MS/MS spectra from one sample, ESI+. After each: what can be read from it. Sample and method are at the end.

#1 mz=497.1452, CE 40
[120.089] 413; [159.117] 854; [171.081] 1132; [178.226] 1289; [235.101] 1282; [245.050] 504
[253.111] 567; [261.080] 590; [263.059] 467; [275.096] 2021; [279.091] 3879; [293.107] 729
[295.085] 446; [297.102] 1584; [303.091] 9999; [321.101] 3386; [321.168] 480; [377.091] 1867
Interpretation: Small ions: 159.117 C12H15+. Formula: undetermined. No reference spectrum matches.

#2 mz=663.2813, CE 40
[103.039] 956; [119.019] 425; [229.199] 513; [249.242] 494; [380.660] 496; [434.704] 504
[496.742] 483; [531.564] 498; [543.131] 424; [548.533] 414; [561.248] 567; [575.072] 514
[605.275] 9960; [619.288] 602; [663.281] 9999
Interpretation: Small ions: 103.039 C4H7O3+. Ranked ion formulas (unconfirmed): C37H43O11+ 0.17. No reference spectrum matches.

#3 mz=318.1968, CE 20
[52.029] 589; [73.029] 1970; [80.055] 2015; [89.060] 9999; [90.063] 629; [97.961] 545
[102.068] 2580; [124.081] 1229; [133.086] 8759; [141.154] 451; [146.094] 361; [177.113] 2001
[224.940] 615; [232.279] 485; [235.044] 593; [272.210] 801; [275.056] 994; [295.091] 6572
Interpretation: Small ions: 89.060 C4H9O2+, 73.029 C3H5O2+. Possible markers: 89.060 (polyethylene glycol unit). Formula: undetermined. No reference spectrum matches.

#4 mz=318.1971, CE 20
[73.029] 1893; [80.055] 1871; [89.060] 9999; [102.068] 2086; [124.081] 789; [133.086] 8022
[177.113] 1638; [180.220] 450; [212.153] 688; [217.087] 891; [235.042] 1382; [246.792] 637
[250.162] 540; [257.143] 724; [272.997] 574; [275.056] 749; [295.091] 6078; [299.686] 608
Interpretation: Small ions: 89.060 C4H9O2+, 73.029 C3H5O2+. Possible markers: 89.060 (polyethylene glycol unit). Formula: undetermined. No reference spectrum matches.

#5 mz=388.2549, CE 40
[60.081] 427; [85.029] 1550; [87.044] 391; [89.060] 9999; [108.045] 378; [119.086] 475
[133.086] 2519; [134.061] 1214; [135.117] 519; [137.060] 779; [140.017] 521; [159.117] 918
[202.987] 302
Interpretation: Likely Octaethylene glycol, OCCOCCOCCOCCOCCOCCOCCOCCO (C16H34O9, [M+NH4]+). Confidence 0.83.
Annotated peaks: 85.029: C4H5O2+; 89.060: C4H9O2+; 119.086: C9H11+; 133.086: C6H13O3+; 135.117: C10H15+; 137.060: C8H9O2+; 159.117: C12H15+
Structure candidates for C16H34O9 [M+NH4]+, most likely first: Octaethylene glycol, OCCOCCOCCOCCOCCOCCOCCOCCO 0.83; not listed 0.17

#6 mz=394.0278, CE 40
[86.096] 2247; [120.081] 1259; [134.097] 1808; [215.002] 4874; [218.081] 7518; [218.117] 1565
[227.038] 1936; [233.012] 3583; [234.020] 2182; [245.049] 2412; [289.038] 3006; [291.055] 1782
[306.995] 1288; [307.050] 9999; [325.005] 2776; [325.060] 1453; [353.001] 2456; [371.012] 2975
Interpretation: Small ions: 134.097 C9H12N+, 120.081 C8H10N+, 86.096 C5H12N+. Possible markers: 86.096 (leucine or isoleucine immonium). Formula: undetermined. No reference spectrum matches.

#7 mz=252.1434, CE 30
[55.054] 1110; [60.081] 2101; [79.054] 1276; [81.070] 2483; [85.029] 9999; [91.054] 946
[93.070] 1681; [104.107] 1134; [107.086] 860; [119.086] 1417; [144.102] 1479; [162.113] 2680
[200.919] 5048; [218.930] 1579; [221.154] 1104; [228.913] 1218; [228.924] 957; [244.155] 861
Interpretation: Small ions: 162.113 C7H16NO3+, 144.102 C7H14NO2+, 119.086 C9H11+, 107.086 C8H11+, 104.107 C5H14NO+, 93.070 C7H9+, 91.054 C7H7+, 81.070 C6H9+, 79.054 C6H7+, 60.081 C3H10N+, 55.054 C4H7+. Formula: undetermined. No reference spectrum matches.

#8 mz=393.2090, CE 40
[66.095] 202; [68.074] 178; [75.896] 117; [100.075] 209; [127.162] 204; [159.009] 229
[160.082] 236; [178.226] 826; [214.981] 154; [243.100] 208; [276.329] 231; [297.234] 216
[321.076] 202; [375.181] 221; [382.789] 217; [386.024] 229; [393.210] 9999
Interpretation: Ion formula C16H34NaO9+; adduct and structure open. Another ion of the same compound would help confirm this.

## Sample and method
Study organism: Homo sapiens
Project: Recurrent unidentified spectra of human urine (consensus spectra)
